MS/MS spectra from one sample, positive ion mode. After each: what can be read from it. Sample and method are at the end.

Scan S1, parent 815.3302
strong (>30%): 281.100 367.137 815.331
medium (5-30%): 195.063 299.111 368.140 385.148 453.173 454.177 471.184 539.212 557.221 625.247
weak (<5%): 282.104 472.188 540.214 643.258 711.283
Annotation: Likely CC(O)CC(=O)OC(C)CC(=O)OC(C)CC(=O)OC(C)CC(=O)OC(C)CC(=O)OC(C)CC(=O)OC(C)CC(=O)OC(C)CC(=O)OC(C)CC(=O)O (C36H56O19, [M+Na]+). Class: Carboxylic acids and derivatives. tR 625 s.
Possible structures for C36H56O19 [M+Na]+ (probability): CC(O)CC(=O)OC(C)CC(=O)OC(C)CC(=O)OC(C)CC(=O)OC(C)CC(=O)OC(C)CC(=O)OC(C)CC(=O)OC(C)CC(=O)OC(C)CC(=O)O 0.78; other 0.22

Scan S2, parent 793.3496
strong (>30%): 69.033 [C4H5O+] 155.071 [C8H11O3+]
medium (5-30%): 87.044 [C4H7O2+] 156.074 173.081 [C8H13O4+] 241.108 [C12H17O5+] 259.118 [C12H19O6+] 327.145 [C16H23O7+] 345.155 [C16H25O8+] 363.166 [C16H27O9+] 431.192 [C20H31O10+] 449.203 [C20H33O11+] 466.289 517.228 [C24H37O12+] 603.266 [C28H43O14+] 707.311 [C32H51O17+ (loss of C4H6O2)]
weak (<5%): 346.158 689.301
Annotation: Likely CC(O)CC(=O)OC(C)CC(=O)OC(C)CC(=O)OC(C)CC(=O)OC(C)CC(=O)OC(C)CC(=O)OC(C)CC(=O)OC(C)CC(=O)OC(C)CC(=O)O (C36H56O19, [M+H]+). tR 626 s.
Possible structures for C36H56O19 [M+H]+ (probability): CC(O)CC(=O)OC(C)CC(=O)OC(C)CC(=O)OC(C)CC(=O)OC(C)CC(=O)OC(C)CC(=O)OC(C)CC(=O)OC(C)CC(=O)OC(C)CC(=O)O 0.70; other 0.30

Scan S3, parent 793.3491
strong (>30%): 69.033 [C4H5O+] 155.070 [C8H11O3+]
medium (5-30%): 87.044 [C4H7O2+] 156.074 173.081 [C8H13O4+] 241.107 [C12H17O5+] 259.119 [C12H19O6+] 327.144 [C16H23O7+] 345.155 [C16H25O8+] 363.167 [C16H27O9+] 431.191 [C20H31O10+] 449.202 [C20H33O11+] 517.229 [C24H37O12+] 603.264 [C28H43O14+]
weak (<5%): 277.131 689.302 707.312 [C32H51O17+ (loss of C4H6O2)] 793.349 [precursor]
Annotation: Likely CC(O)CC(=O)OC(C)CC(=O)OC(C)CC(=O)OC(C)CC(=O)OC(C)CC(=O)OC(C)CC(=O)OC(C)CC(=O)OC(C)CC(=O)OC(C)CC(=O)O (C36H56O19, [M+H]+). Class: Carboxylic acids and derivatives. tR 627 s.
Possible structures for C36H56O19 [M+H]+ (probability): CC(O)CC(=O)OC(C)CC(=O)OC(C)CC(=O)OC(C)CC(=O)OC(C)CC(=O)OC(C)CC(=O)OC(C)CC(=O)OC(C)CC(=O)OC(C)CC(=O)O 0.71; other 0.29

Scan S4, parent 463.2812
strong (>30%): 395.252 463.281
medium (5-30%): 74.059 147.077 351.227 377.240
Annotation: Fragments with one fitting formula: 74.059 C3H8NO+. Formula candidates: C25H39N2O6+ (100% of fragment height). tR 628 s.

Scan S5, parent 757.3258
strong (>30%): 757.325 [precursor]
medium (5-30%): 195.063 [C8H12NaO4+] 209.079 281.100 295.116 299.111 309.130 381.153 395.168 399.165 [C19H27O9+] 437.194 485.202
Annotation: C34H54NaO17+; most likely C34H54O17 as [M+Na]+. No structure assigned. tR 642 s.

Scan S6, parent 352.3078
strong (>30%): 198.160 [C10H20N3O+] 352.308 [precursor]
medium (5-30%): 99.091 [C5H11N2+] 142.098 [C6H12N3O+] 155.154 [C9H19N2+] 240.180 [C11H22N5O+] 250.203 [C13H24N5+] 296.244 [C15H30N5O+ (loss of C4H8)]
Annotation: [M+H]+ of C19H37N5O; best candidate, uncertain: 4,6-bis(dibutylamino)-1H-1,3,5-triazin-2-one, CCCCN(CCCC)c1nc(N(CCCC)CCCC)[nH]c(=O)n1. tR 644 s.
Possible structures for C19H37N5O [M+H]+ (probability): 4,6-bis(dibutylamino)-1H-1,3,5-triazin-2-one, CCCCN(CCCC)c1nc(N(CCCC)CCCC)[nH]c(=O)n1 0.55; other 0.45

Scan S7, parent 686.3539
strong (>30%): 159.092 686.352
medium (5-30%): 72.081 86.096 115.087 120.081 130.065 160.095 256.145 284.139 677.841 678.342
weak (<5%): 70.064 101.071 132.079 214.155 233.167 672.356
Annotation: Fragments with one fitting formula: 130.065 C9H8N+, 120.081 C8H10N+, 115.087 C5H11N2O+, 101.071 C4H9N2O+, 86.096 C5H12N+, 72.081 C4H10N+, 70.064 C4H8N+. Commonly read as 130.065 (indole methylene), though other structures fit. tR 646 s.

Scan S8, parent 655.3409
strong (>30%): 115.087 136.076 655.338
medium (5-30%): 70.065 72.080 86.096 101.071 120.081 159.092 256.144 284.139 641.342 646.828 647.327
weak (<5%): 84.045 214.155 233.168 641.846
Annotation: Fragments with one fitting formula: 136.076 C8H10NO+, 120.081 C8H10N+, 115.087 C5H11N2O+, 101.071 C4H9N2O+, 86.096 C5H12N+, 84.045 C4H6NO+, 72.080 C4H10N+, 70.065 C4H8N+. Commonly read as 136.076 (tyrosine immonium), 120.081 (phenylalanine immonium), 86.096 (leucine or isoleucine immonium), though other structures fit. tR 646 s.

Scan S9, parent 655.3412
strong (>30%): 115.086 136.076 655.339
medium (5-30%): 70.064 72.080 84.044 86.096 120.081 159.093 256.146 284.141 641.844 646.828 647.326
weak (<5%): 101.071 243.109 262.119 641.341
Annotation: Fragments with one fitting formula: 136.076 C8H10NO+, 120.081 C8H10N+, 115.086 C5H11N2O+, 101.071 C4H9N2O+, 86.096 C5H12N+, 84.044 C4H6NO+, 72.080 C4H10N+, 70.064 C4H8N+. Commonly read as 136.076 (tyrosine immonium), 120.081 (phenylalanine immonium), 86.096 (leucine or isoleucine immonium), though other structures fit. tR 647 s.

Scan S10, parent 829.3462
strong (>30%): 829.344 [precursor]
medium (5-30%): 195.063 281.100 295.116 299.111 367.137 381.152 385.148 453.174 467.190 471.184 553.226 639.262
weak (<5%): 213.073 [C8H14NaO5+] 468.192 485.201 539.210 557.221
Annotation: Best ion formula, uncertain: C37H58NaO19+. tR 650 s.

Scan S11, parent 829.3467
strong (>30%): 829.343 [precursor]
medium (5-30%): 195.063 281.100 295.116 299.111 367.137 381.153 385.148 453.173 467.190 471.185 553.226 639.261
weak (<5%): 213.075 [C10H13O5+] 468.192 485.201 557.223 571.235
Annotation: Best ion formula, uncertain: C37H58NaO19+. tR 651 s.

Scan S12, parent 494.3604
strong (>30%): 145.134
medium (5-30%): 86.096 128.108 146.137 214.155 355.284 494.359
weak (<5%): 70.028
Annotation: Fragments with one fitting formula: 128.108 C7H14NO+, 86.096 C5H12N+. Formula candidates: C27H48N3O5+ (89% of fragment height). tR 656 s.

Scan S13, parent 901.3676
strong (>30%): 901.366 [precursor]
medium (5-30%): 281.100 367.137 385.147 453.174 471.183 539.210 557.220 625.248
weak (<5%): 195.063 [C8H12NaO4+] 299.110 454.178 540.214 643.258 711.283 729.294 797.318 815.329
Annotation: Likely CC(O)CC(=O)OC(C)CC(=O)OC(C)CC(=O)OC(C)CC(=O)OC(C)CC(=O)OC(C)CC(=O)OC(C)CC(=O)OC(C)CC(=O)OC(C)CC(=O)OC(C)CC(=O)O (C40H62O21, [M+Na]+). tR 657 s.
Possible structures for C40H62O21 [M+Na]+ (probability): CC(O)CC(=O)OC(C)CC(=O)OC(C)CC(=O)OC(C)CC(=O)OC(C)CC(=O)OC(C)CC(=O)OC(C)CC(=O)OC(C)CC(=O)OC(C)CC(=O)OC(C)CC(=O)O 0.76; other 0.24

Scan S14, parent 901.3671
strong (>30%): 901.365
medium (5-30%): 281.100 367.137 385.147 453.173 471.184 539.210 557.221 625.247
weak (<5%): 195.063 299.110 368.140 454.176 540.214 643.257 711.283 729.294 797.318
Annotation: Likely CC(O)CC(=O)OC(C)CC(=O)OC(C)CC(=O)OC(C)CC(=O)OC(C)CC(=O)OC(C)CC(=O)OC(C)CC(=O)OC(C)CC(=O)OC(C)CC(=O)OC(C)CC(=O)O (C40H62O21, [M+Na]+). tR 658 s.
Possible structures for C40H62O21 [M+Na]+ (probability): CC(O)CC(=O)OC(C)CC(=O)OC(C)CC(=O)OC(C)CC(=O)OC(C)CC(=O)OC(C)CC(=O)OC(C)CC(=O)OC(C)CC(=O)OC(C)CC(=O)OC(C)CC(=O)O 0.76; other 0.24

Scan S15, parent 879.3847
strong (>30%): 155.070 [C8H11O3+]
medium (5-30%): 69.033 [C4H5O+] 87.043 [C4H7O2+] 156.073 173.081 [C8H13O4+] 241.108 [C12H17O5+] 259.118 [C12H19O6+] 327.145 [C16H23O7+] 345.154 [C16H25O8+] 431.191 [C20H31O10+] 449.204 [C20H33O11+] 517.229 [C24H37O12+] 603.264 [C28H43O14+] 879.382 [precursor]
weak (<5%): 363.165 [C16H27O9+] 535.237 [C24H39O13+] 689.301 793.346 [C36H57O19+ (loss of C4H6O2)]
Annotation: Likely CC(O)CC(=O)OC(C)CC(=O)OC(C)CC(=O)OC(C)CC(=O)OC(C)CC(=O)OC(C)CC(=O)OC(C)CC(=O)OC(C)CC(=O)OC(C)CC(=O)OC(C)CC(=O)O (C40H62O21, [M+H]+). tR 659 s.
Possible structures for C40H62O21 [M+H]+ (probability): CC(O)CC(=O)OC(C)CC(=O)OC(C)CC(=O)OC(C)CC(=O)OC(C)CC(=O)OC(C)CC(=O)OC(C)CC(=O)OC(C)CC(=O)OC(C)CC(=O)OC(C)CC(=O)O 0.74; other 0.26

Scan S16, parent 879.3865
strong (>30%): 69.033 [C4H5O+] 155.070 [C8H11O3+]
medium (5-30%): 87.044 [C4H7O2+] 156.074 173.081 [C8H13O4+] 241.108 [C12H17O5+] 259.119 327.145 [C16H23O7+] 345.155 [C16H25O8+] 431.193 [C20H31O10+] 449.203 [C20H33O11+] 517.228 [C24H37O12+] 603.263 [C28H43O14+] 689.301 793.348 [C36H57O19+ (loss of C4H6O2)] 879.383 [precursor]
weak (<5%): 413.180 [C20H29O9+] 535.239 [C24H39O13+]
Annotation: Likely CC(O)CC(=O)OC(C)CC(=O)OC(C)CC(=O)OC(C)CC(=O)OC(C)CC(=O)OC(C)CC(=O)OC(C)CC(=O)OC(C)CC(=O)OC(C)CC(=O)OC(C)CC(=O)O (C40H62O21, [M+H]+). Class: Carboxylic acids and derivatives. tR 661 s.
Possible structures for C40H62O21 [M+H]+ (probability): CC(O)CC(=O)OC(C)CC(=O)OC(C)CC(=O)OC(C)CC(=O)OC(C)CC(=O)OC(C)CC(=O)OC(C)CC(=O)OC(C)CC(=O)OC(C)CC(=O)OC(C)CC(=O)O 0.74; other 0.26

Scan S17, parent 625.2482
strong (>30%): 281.100 367.137 623.031 625.245 [precursor]
medium (5-30%): 195.063 [C8H12NaO4+] 282.104 368.140 453.175 539.210
Annotation: [M+Na]+ of C28H42O14; best candidate, uncertain: CC1CC(=O)OC(C)CC(=O)OC(C)CC(=O)OC(C)CC(=O)OC(C)CC(=O)OC(C)CC(=O)OC(C)CC(=O)O1. tR 663 s.
Possible structures for C28H42O14 [M+Na]+ (probability): CC1CC(=O)OC(C)CC(=O)OC(C)CC(=O)OC(C)CC(=O)OC(C)CC(=O)OC(C)CC(=O)OC(C)CC(=O)O1 0.59; CCC1OC(=O)C(CC)OC(=O)C(CC)OC(=O)C(CC)OC(=O)C(CC)OC(=O)C(CC)OC(=O)C(CC)OC1=O 0.06; other 0.35

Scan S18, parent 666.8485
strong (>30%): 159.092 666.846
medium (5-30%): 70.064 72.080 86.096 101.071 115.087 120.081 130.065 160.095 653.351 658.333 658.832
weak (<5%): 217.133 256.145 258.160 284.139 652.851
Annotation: Fragments with one fitting formula: 130.065 C9H8N+, 120.081 C8H10N+, 115.087 C5H11N2O+, 101.071 C4H9N2O+, 86.096 C5H12N+, 72.080 C4H10N+, 70.064 C4H8N+. Commonly read as 130.065 (indole methylene), 120.081 (phenylalanine immonium), 86.096 (leucine or isoleucine immonium), though other structures fit. tR 671 s.

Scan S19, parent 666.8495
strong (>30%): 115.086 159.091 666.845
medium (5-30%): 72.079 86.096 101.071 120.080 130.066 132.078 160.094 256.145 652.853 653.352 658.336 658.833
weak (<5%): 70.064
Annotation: Fragments with one fitting formula: 130.066 C9H8N+, 120.080 C8H10N+, 115.086 C5H11N2O+, 101.071 C4H9N2O+, 86.096 C5H12N+, 72.079 C4H10N+, 70.064 C4H8N+. Commonly read as 130.066 (indole methylene), 120.080 (phenylalanine immonium), though other structures fit. tR 672 s.

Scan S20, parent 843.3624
strong (>30%): 843.361 [precursor]
medium (5-30%): 281.101 295.115 381.154 [C19H25O8+] 467.189 481.207 567.239
weak (<5%): 299.111
Annotation: Best ion formula, uncertain: C38H60NaO19+. This scan alone may not settle the call. tR 675 s.

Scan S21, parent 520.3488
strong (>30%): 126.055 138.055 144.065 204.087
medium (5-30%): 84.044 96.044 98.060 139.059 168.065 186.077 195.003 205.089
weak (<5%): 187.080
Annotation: Formula candidates: C26H50NO9+ (92% of fragment height). If C26H50NO9+: main product ions: 204.087 C8H14NO5+, 186.077 C8H12NO4+, 168.065 C8H10NO3+, 144.065 C6H10NO3+, 138.055 C7H8NO2+, 126.055 C6H8NO2+, 98.060 C5H8NO+, 96.044 C5H6NO+, 84.044 C4H6NO+. tR 676 s.

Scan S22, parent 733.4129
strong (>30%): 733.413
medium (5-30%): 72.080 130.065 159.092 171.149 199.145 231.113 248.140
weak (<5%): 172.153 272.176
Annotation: Fragments with one fitting formula: 130.065 C9H8N+, 72.080 C4H10N+. Commonly read as 130.065 (indole methylene), though other structures fit. tR 677 s.

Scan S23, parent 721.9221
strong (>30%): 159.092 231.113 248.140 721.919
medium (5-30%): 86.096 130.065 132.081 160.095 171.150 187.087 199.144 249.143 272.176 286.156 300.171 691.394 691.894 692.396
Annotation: Fragments with one fitting formula: 171.150 C9H19N2O+, 132.081 C9H10N+, 130.065 C9H8N+, 86.096 C5H12N+. tR 677 s.

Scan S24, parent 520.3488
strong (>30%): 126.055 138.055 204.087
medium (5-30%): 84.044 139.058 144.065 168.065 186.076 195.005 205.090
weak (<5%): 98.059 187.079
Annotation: Fragments with one fitting formula: 144.065 C6H10NO3+, 84.044 C4H6NO+. tR 677 s.

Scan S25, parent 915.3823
strong (>30%): 915.381 [precursor]
medium (5-30%): 281.100 367.136 381.152 467.190 553.224 639.261
weak (<5%): 295.115 299.109 [C12H20NaO7+] 385.148 453.169 471.184 485.200 557.220 571.234 643.256 725.295 811.332
Annotation: C41H64NaO21+; most likely C41H64O21 as [M+Na]+. No structure assigned. tR 681 s.

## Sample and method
Species: Burkholderia cenocepacia
MS platform: impact II
Method: positive mode, impact II
Medium: synthetic CF sputum medium (SCFM2)
Strain: J2315
Data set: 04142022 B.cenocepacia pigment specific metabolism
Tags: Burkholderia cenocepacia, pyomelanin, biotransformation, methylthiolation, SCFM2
